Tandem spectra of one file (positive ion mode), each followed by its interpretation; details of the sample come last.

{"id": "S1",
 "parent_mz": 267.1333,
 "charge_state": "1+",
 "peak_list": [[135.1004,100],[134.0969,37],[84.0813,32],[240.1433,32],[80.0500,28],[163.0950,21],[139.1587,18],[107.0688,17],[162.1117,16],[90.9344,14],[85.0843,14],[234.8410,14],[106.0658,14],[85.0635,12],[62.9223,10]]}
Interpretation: Ion formula probably C13H19N2O4+. A better scan would help confirm this. Eluted at 88 s. Collision energy 53.

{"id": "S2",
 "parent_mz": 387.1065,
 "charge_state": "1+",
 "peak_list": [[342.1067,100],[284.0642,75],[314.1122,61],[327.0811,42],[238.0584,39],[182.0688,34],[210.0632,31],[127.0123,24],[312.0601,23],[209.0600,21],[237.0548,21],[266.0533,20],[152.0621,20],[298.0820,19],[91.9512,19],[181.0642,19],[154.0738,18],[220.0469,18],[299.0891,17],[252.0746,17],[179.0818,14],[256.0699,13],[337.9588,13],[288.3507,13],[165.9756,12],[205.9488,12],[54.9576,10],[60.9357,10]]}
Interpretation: Ion formula C20H19O8+; adduct and structure open. A better scan would help confirm this. Much of the strong signal is not assigned to this ion. Eluted at 91 s. Collision energy 53.

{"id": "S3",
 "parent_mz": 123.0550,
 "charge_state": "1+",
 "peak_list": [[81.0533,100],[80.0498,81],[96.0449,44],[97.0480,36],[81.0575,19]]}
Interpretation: Ion formula C6H7N2O+; adduct and structure open. Likely class: Pyridines and derivatives. Eluted at 97 s. Collision energy 53.
Peak assignments: 80.0498 C5H6N+ (loss of HNCO); 96.0449 C5H6NO+ (loss of HCN)

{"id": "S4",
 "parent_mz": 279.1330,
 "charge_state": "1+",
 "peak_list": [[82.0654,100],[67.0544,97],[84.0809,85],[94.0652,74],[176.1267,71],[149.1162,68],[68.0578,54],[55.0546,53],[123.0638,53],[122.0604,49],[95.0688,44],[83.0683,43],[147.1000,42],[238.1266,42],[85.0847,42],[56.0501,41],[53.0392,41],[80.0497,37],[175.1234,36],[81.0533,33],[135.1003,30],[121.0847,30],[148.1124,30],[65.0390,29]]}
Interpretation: Ion formula probably C14H19N2O4+. This ion alone may not settle the call. Eluted at 100 s. Collision energy 53.
Peak assignments: 53.0392 C4H5+; 55.0546 C4H7+; 56.0501 C3H6N+; 65.0390 C5H5+; 67.0544 C5H7+; 80.0497 C5H6N+; 82.0654 C5H8N+; 84.0809 C5H10N+; 94.0652 C6H8N+; 122.0604 C7H8NO+; 148.1124 C10H14N+; 175.1234 C11H15N2+

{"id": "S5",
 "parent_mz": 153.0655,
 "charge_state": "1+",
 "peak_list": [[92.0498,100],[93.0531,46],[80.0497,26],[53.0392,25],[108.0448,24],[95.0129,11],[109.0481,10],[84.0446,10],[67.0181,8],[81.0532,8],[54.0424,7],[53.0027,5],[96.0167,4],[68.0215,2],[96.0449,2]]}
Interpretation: [M+H]+ of C7H8N2O2, probably N1-Methyl-4-pyridone-3-carboxamide, Cn1ccc(=O)c(C(N)=O)c1. Likely class: Pyridines and derivatives. Eluted at 104 s. Collision energy 53.
Ranked candidates for C7H8N2O2 [M+H]+: N1-Methyl-4-pyridone-3-carboxamide, Cn1ccc(=O)c(C(N)=O)c1: 0.89; N1-Methyl-2-pyridone-5-carboxamide, Cn1cc(C(N)=O)ccc1=O: 0.03; something else: 0.08
Peak assignments: 53.0027 C3HO+; 53.0392 C4H5+; 67.0181 C4H3O+ (loss of C3H6N2O); 80.0497 C5H6N+ (loss of C2H3NO2); 84.0446 C4H6NO+ (loss of C3H3NO); 92.0498 C6H6N+ (loss of CH3NO2); 95.0129 C5H3O2+ (loss of C2H6N2); 108.0448 C6H6NO+ (loss of CH3NO)

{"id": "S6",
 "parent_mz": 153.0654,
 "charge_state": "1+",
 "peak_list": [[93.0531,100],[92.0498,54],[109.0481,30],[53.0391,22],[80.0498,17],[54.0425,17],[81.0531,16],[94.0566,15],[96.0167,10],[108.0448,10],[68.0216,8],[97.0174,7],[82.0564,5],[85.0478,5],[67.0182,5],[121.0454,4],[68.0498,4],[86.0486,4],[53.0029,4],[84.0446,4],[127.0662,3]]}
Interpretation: [M+H]+ of C7H8N2O2, probably N1-Methyl-4-pyridone-3-carboxamide, Cn1ccc(=O)c(C(N)=O)c1. Much of the strong signal is not assigned to this ion. Eluted at 110 s. Collision energy 53.

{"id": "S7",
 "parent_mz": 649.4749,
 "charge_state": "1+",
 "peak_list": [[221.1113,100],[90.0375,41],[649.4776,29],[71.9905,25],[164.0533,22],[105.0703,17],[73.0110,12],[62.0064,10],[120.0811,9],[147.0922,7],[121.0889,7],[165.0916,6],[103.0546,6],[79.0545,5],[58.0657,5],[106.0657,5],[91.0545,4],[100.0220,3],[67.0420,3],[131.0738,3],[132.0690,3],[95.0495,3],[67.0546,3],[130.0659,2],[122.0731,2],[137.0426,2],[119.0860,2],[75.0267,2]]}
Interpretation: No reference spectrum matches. No confident formula. Eluted at 113 s. Collision energy 53.

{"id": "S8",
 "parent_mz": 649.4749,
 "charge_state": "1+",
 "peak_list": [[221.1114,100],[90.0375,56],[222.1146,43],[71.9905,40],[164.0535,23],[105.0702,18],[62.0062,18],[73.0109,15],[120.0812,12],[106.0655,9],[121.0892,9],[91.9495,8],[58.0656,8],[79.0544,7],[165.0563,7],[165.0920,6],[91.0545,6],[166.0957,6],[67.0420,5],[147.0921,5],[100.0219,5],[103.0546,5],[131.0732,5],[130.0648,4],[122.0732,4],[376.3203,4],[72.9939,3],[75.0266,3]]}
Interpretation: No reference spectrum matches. No confident formula. Eluted at 113 s. Collision energy 53.

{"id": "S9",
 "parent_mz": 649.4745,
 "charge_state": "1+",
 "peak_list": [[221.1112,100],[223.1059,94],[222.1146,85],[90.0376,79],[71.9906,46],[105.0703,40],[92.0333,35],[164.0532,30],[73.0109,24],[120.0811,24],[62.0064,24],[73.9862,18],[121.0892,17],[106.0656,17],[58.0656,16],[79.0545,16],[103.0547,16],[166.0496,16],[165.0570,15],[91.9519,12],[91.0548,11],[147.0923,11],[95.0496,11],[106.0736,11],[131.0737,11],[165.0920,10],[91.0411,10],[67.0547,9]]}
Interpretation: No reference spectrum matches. No confident formula. Eluted at 117 s. Collision energy 53.

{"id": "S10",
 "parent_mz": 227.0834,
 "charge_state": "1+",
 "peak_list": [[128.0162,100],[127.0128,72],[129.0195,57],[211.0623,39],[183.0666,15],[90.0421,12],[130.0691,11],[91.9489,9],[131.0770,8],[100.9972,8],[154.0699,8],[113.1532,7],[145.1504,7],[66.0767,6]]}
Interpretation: Likely iron adduct ion: FeC9H19N2O+. A better scan would help confirm this. Eluted at 130 s. Collision energy 53.

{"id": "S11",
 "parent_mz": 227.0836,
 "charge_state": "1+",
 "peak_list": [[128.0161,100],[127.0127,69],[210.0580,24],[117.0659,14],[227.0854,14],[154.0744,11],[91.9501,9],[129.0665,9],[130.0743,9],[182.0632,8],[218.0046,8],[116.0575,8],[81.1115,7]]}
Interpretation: Likely iron adduct ion: FeC9H19N2O+. A better scan would help confirm this. Eluted at 149 s. Collision energy 53.

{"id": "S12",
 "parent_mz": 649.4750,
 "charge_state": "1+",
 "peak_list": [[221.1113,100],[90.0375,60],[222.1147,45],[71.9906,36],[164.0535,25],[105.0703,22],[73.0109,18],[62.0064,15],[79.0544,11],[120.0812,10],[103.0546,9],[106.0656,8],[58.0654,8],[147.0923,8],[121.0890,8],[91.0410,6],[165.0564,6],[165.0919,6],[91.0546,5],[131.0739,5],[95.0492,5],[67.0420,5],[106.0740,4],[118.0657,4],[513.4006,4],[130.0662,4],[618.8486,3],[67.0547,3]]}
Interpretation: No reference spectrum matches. No confident formula. Eluted at 159 s. Collision energy 53.

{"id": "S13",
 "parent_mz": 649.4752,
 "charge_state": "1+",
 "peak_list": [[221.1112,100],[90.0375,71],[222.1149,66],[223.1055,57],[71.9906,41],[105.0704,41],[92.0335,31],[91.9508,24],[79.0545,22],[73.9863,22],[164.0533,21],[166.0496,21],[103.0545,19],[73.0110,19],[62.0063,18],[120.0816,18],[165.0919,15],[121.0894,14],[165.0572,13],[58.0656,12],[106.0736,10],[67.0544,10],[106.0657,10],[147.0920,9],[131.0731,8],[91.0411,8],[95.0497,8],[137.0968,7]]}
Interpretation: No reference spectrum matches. No confident formula. Eluted at 163 s. Collision energy 53.

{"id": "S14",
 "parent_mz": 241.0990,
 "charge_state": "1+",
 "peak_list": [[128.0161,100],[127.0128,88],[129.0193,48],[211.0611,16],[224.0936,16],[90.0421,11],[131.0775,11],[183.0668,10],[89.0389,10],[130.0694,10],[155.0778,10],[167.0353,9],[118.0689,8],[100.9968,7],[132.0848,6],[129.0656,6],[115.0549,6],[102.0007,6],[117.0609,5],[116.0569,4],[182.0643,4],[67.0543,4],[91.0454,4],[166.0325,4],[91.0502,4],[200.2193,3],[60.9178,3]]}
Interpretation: Likely iron adduct ion: FeC10H21N2O+. A better scan would help confirm this. Eluted at 173 s. Collision energy 53.

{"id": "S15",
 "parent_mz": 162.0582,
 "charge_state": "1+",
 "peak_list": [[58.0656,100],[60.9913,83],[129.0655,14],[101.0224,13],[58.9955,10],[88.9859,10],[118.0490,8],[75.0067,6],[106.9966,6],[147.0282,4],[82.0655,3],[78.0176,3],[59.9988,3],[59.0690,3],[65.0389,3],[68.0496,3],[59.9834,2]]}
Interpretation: Ion C6H12NO2S+, likely [M+H]+ of C6H11NO2S; structure open. Much of the strong signal is not assigned to this ion. Eluted at 179 s. Collision energy 53.

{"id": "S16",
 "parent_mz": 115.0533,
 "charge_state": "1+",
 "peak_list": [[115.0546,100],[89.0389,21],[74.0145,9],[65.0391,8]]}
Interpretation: Ion formula probably C9H7+. Eluted at 179 s. Collision energy 53.
Peak assignments: 65.0391 C5H5+ (loss of C4H2); 89.0389 C7H5+ (loss of C2H2); 115.0546 precursor

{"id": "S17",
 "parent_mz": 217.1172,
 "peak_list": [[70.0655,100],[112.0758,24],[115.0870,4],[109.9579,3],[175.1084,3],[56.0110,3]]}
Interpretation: [M+H]+ of C9H16N2O4, probably 2,5-Bis(acetylamino)pentanoic acid, CC(=O)NCCCC(NC(C)=O)C(=O)O. Eluted at 183 s. Collision energy 53.
Ranked candidates for C9H16N2O4 [M+H]+: 2,5-Bis(acetylamino)pentanoic acid, CC(=O)NCCCC(NC(C)=O)C(=O)O: 0.86; something else: 0.14
Peak assignments: 70.0655 C4H8N+; 112.0758 C6H10NO+

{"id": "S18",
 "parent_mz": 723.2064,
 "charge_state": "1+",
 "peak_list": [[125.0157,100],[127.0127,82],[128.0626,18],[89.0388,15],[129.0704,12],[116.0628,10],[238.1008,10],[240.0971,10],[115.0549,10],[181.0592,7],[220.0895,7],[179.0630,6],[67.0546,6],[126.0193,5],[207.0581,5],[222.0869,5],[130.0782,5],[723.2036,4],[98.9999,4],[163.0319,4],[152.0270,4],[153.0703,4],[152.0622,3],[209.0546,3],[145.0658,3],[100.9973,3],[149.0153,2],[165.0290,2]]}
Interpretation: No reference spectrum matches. No confident formula. Eluted at 189 s. Collision energy 53.

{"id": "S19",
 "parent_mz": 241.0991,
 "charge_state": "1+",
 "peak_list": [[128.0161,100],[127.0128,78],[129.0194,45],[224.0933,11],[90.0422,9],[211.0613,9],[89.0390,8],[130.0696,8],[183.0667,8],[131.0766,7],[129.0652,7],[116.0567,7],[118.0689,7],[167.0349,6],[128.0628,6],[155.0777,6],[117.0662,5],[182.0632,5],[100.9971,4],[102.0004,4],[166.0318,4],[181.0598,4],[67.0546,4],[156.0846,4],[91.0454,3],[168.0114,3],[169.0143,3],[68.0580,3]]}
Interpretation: Ion formula probably C11H15N2O4+. What was isolated is the M+2 isotope of that ion. Eluted at 195 s. Collision energy 53.

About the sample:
Organism: Rattus norvegicus
Instrument: Thermo Q Exactive Orbitrap
Preparation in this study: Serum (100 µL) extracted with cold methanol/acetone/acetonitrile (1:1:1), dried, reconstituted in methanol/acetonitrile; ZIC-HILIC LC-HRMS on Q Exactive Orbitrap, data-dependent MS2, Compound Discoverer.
Treatment: fluoxetine
Dose: 15 mg/kg/day
Material: serum
Time: 3 weeks treatment
Health: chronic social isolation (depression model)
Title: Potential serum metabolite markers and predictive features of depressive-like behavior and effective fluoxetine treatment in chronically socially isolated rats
